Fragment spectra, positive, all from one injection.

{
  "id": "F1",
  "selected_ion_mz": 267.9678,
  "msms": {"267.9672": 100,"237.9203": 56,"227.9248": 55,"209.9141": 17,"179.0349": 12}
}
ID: Likely inorganic or metal-containing ion. Estimated probability 0.80. Elutes at 1.6 min.

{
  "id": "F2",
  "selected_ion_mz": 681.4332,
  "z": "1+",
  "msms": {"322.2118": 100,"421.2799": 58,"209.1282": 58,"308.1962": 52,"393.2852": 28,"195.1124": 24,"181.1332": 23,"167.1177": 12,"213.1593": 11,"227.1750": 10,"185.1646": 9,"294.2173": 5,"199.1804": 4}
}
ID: Tentative composition C37H57N6O6+. Estimated probability 0.61. Elutes at 1.2 min.
Fragment ions: 421.2799 C22H37N4O4+ | 393.2852 C21H37N4O3+ | 322.2118 C17H28N3O3+ | 308.1962 C16H26N3O3+ | 294.2173 C16H28N3O2+ | 227.1750 C12H23N2O2+ | 213.1593 C11H21N2O2+ | 209.1282 C11H17N2O2+ | 199.1804 C11H23N2O+ | 195.1124 C10H15N2O2+ | 185.1646 C10H21N2O+ | 181.1332 C10H17N2O+ | 167.1177 C9H15N2O+

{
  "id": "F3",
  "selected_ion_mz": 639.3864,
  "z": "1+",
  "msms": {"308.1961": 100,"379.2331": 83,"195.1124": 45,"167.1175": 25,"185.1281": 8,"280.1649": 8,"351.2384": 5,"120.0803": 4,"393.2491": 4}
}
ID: Tentative composition C34H51N6O6+. Likely class: Carboxylic acids and derivatives. Estimated probability 0.82. Elutes at 1.0 min.
Fragment ions: 393.2491 C20H33N4O4+ | 379.2331 C19H31N4O4+ | 351.2384 C18H31N4O3+ | 308.1961 C16H26N3O3+ | 280.1649 C14H22N3O3+ | 195.1124 C10H15N2O2+ | 185.1281 C9H17N2O2+ | 167.1175 C9H15N2O+ | 120.0803 C8H10N+

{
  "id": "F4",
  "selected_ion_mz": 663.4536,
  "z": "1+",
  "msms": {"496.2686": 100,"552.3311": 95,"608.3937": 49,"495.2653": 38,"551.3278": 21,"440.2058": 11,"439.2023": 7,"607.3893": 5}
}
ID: Ion formula C42H64O4P+; adduct and structure open. Elutes at 1.5 min.

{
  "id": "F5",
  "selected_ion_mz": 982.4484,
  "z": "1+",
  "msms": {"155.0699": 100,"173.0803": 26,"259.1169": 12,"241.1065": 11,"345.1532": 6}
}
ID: C44H72NO23+; most likely C44H68O23 as [M+NH4]+. No structure assigned. Estimated probability 0.87. Elutes at 2.3 min.
Chance of each structure for C44H68O23 [M+NH4]+: CC(O)CC(=O)OC(C)CC(=O)OC(C)CC(=O)OC(C)CC(=O)OC(C)CC(=O)OC(C)CC(=O)OC(C)CC(=O)OC(C)CC(=O)OC(C)CC(=O)OC(C)CC(=O)OC(C)CC(=O)O (in silico): 20% | not listed: 80%
Fragment ions: 345.1532 C16H25O8+ | 259.1169 C12H19O6+ | 241.1065 C12H17O5+ | 173.0803 C8H13O4+ | 155.0699 C8H11O3+

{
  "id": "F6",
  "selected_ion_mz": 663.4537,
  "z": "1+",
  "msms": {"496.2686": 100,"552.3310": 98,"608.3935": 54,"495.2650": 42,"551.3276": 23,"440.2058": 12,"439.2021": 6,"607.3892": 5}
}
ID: Ion formula C42H64O4P+; adduct and structure open. Elutes at 1.7 min.

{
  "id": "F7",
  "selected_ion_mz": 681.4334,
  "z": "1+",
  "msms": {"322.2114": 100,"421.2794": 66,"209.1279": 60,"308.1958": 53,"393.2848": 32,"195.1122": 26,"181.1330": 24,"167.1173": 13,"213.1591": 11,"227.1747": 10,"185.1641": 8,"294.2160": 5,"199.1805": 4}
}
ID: Tentative composition C37H57N6O6+. Estimated probability 0.61. Elutes at 1.8 min.
Fragment ions: 421.2794 C22H37N4O4+ | 393.2848 C21H37N4O3+ | 322.2114 C17H28N3O3+ | 308.1958 C16H26N3O3+ | 294.2160 C16H28N3O2+ | 227.1747 C12H23N2O2+ | 213.1591 C11H21N2O2+ | 209.1279 C11H17N2O2+ | 199.1805 C11H23N2O+ | 195.1122 C10H15N2O2+ | 185.1641 C10H21N2O+ | 181.1330 C10H17N2O+ | 167.1173 C9H15N2O+

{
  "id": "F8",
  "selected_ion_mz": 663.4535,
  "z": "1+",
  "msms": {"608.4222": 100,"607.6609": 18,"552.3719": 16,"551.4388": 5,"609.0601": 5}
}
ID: Ion formula C42H64O4P+; adduct and structure open. This scan alone may not settle the call. Elutes at 2.1 min.

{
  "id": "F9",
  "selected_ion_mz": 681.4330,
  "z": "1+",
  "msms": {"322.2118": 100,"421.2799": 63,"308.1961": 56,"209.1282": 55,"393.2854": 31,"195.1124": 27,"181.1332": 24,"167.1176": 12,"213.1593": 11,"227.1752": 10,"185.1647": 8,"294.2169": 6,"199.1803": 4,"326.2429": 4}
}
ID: Tentative composition C37H57N6O6+. Estimated probability 0.61. Elutes at 1.4 min.
Fragment ions: 421.2799 C22H37N4O4+ | 393.2854 C21H37N4O3+ | 326.2429 C17H32N3O3+ | 322.2118 C17H28N3O3+ | 308.1961 C16H26N3O3+ | 294.2169 C16H28N3O2+ | 227.1752 C12H23N2O2+ | 213.1593 C11H21N2O2+ | 209.1282 C11H17N2O2+ | 199.1803 C11H23N2O+ | 195.1124 C10H15N2O2+ | 185.1647 C10H21N2O+ | 181.1332 C10H17N2O+ | 167.1176 C9H15N2O+

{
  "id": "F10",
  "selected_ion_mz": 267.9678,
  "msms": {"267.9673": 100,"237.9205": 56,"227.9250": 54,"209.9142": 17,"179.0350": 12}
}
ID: Likely inorganic or metal-containing ion. Estimated probability 0.80. Elutes at 1.2 min.

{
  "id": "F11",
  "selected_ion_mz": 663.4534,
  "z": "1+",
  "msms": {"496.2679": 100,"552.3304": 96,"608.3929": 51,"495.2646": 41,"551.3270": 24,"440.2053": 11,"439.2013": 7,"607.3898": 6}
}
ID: Ion formula C42H64O4P+; adduct and structure open. Some main peaks are unassigned, so the spectrum may be mixed. Elutes at 1.9 min.

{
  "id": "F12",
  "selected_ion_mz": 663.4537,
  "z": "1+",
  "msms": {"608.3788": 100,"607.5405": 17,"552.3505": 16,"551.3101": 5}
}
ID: Ion formula C42H64O4P+; adduct and structure open. This scan alone may not settle the call. Some main peaks are unassigned, so the spectrum may be mixed. Elutes at 1.7 min.

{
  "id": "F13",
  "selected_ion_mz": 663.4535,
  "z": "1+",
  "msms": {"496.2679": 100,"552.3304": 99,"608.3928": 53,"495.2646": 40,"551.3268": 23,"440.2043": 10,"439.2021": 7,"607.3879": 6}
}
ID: Ion formula C42H64O4P+; adduct and structure open. Some main peaks are unassigned, so the spectrum may be mixed. Elutes at 2.1 min.

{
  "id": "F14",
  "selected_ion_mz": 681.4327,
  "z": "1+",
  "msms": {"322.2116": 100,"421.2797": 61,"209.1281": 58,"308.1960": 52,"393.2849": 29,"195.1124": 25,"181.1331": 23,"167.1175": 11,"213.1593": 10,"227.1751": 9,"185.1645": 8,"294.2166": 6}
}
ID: Tentative composition C37H57N6O6+. Estimated probability 0.61. Elutes at 1.6 min.
Fragment ions: 421.2797 C22H37N4O4+ | 393.2849 C21H37N4O3+ | 322.2116 C17H28N3O3+ | 308.1960 C16H26N3O3+ | 294.2166 C16H28N3O2+ | 227.1751 C12H23N2O2+ | 213.1593 C11H21N2O2+ | 209.1281 C11H17N2O2+ | 195.1124 C10H15N2O2+ | 185.1645 C10H21N2O+ | 181.1331 C10H17N2O+ | 167.1175 C9H15N2O+

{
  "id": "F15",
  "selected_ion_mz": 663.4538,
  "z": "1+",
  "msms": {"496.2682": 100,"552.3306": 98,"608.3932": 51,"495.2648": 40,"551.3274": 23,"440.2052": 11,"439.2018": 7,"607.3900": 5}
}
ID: Ion formula C42H64O4P+; adduct and structure open. Some main peaks are unassigned, so the spectrum may be mixed. Elutes at 1.1 min.

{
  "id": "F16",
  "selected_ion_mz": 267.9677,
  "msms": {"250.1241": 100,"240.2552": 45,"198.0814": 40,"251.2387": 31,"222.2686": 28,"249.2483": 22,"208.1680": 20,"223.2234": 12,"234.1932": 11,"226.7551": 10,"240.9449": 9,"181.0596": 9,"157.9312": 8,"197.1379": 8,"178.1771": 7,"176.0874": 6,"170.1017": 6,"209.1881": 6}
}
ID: Likely inorganic or metal-containing ion. This scan alone may not settle the call. Estimated probability 0.78. Elutes at 1.4 min.

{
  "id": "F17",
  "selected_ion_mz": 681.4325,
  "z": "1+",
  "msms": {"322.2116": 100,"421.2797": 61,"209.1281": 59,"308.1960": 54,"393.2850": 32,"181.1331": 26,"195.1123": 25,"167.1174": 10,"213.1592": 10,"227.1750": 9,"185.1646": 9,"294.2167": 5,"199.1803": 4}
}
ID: Tentative composition C37H57N6O6+. Estimated probability 0.61. Elutes at 2.1 min.
Fragment ions: 421.2797 C22H37N4O4+ | 393.2850 C21H37N4O3+ | 322.2116 C17H28N3O3+ | 308.1960 C16H26N3O3+ | 294.2167 C16H28N3O2+ | 227.1750 C12H23N2O2+ | 213.1592 C11H21N2O2+ | 209.1281 C11H17N2O2+ | 199.1803 C11H23N2O+ | 195.1123 C10H15N2O2+ | 185.1646 C10H21N2O+ | 181.1331 C10H17N2O+ | 167.1174 C9H15N2O+

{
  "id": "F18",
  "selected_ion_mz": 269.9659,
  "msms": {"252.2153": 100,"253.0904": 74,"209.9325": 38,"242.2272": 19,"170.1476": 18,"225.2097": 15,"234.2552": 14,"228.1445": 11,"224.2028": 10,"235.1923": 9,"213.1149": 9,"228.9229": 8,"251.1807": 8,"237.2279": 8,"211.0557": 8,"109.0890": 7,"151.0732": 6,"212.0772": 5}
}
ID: Likely inorganic or metal-containing ion. This scan alone may not settle the call. Estimated probability 0.78. Elutes at 1.2 min.

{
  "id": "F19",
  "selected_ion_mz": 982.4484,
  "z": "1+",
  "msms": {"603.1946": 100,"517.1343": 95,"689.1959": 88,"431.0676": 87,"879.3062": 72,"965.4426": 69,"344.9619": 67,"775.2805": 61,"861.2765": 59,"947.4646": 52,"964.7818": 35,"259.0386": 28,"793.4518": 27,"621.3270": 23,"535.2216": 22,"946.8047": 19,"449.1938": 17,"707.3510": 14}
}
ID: Tentative composition C44H72NO23+. This scan alone may not settle the call. Elutes at 2.3 min.

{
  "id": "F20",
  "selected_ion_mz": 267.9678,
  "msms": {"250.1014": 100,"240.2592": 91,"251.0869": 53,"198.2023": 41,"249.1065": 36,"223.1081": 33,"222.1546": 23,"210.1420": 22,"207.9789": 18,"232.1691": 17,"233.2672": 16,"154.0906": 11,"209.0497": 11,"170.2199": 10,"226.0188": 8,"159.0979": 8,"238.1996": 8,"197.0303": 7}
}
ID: Likely inorganic or metal-containing ion. This scan alone may not settle the call. Estimated probability 0.78. Elutes at 1.6 min.

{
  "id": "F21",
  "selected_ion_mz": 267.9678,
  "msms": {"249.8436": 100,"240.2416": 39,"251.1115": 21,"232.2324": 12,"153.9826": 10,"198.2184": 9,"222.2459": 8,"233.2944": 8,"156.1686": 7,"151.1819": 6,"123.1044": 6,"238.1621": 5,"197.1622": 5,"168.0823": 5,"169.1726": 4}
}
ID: Likely inorganic or metal-containing ion. This scan alone may not settle the call. Estimated probability 0.78. Elutes at 1.2 min.

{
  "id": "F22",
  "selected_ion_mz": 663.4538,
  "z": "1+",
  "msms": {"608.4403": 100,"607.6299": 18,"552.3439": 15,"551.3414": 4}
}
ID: Ion formula C42H64O4P+; adduct and structure open. This scan alone may not settle the call. Elutes at 1.1 min.

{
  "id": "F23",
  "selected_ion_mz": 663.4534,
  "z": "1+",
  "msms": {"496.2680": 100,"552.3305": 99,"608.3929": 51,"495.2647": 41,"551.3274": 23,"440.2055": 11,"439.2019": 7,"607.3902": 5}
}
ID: Ion formula C42H64O4P+; adduct and structure open. Some main peaks are unassigned, so the spectrum may be mixed. Elutes at 1.3 min.

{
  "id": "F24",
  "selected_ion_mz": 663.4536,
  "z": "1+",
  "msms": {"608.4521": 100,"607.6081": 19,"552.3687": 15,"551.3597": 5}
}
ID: Ion formula C42H64O4P+; adduct and structure open. This scan alone may not settle the call. Some main peaks are unassigned, so the spectrum may be mixed. Elutes at 1.5 min.

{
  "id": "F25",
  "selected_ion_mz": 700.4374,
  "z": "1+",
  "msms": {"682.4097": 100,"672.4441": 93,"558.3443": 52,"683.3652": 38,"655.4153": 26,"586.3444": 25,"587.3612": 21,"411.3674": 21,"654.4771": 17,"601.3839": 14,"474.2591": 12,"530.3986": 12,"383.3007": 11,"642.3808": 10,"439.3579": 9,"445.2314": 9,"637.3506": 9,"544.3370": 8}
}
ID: Mass differences fit CO to 672.4441, CH3NO to 655.4153. No formula scored well. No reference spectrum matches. Elutes at 2.2 min.

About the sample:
Source given for the study: soil microbial community
MS platform: LTQ Orbitrap Velos Pro
This injection: time: 180 min after wet-up; method: LC-MS/MS positive mode, reversed-phase lipidomics; treatment: rewetting with water to 19% gravimetric water; material: arid grassland soil
Title: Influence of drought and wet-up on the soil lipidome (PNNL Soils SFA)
